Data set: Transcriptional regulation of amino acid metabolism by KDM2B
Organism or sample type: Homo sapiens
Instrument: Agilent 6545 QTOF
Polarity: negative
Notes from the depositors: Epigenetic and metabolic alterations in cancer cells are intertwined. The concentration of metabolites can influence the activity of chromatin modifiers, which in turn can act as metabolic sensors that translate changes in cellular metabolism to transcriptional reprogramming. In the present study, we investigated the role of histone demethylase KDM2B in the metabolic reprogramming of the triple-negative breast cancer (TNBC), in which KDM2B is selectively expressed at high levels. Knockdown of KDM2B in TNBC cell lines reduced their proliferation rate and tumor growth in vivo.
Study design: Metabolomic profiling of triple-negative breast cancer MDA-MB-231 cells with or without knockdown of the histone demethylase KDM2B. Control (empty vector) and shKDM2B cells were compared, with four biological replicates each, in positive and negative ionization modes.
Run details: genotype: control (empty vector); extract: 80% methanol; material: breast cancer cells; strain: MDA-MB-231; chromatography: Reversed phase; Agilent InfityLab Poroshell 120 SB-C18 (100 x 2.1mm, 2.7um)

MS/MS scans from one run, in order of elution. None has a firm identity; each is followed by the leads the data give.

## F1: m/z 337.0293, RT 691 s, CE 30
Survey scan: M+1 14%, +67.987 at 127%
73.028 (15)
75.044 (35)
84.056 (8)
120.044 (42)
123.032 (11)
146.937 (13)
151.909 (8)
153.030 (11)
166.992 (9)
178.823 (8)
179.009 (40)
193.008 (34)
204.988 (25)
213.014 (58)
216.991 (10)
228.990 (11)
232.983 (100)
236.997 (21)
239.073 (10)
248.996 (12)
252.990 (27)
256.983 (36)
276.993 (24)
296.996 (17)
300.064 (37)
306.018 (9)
No confident formula. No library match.

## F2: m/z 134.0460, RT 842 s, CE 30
63.400 (9)
107.035 (24) C3H7O4- (loss of HCN)
134.045 (100) C4H8NO4- (precursor)
Best ion formula, uncertain: C4H8NO4-. A better scan would help confirm this. Estimated probability 0.79.

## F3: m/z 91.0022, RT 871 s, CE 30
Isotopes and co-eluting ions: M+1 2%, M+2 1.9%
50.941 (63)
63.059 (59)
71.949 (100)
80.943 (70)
Reads as inorganic or metal-containing ion. Estimated probability 0.65.
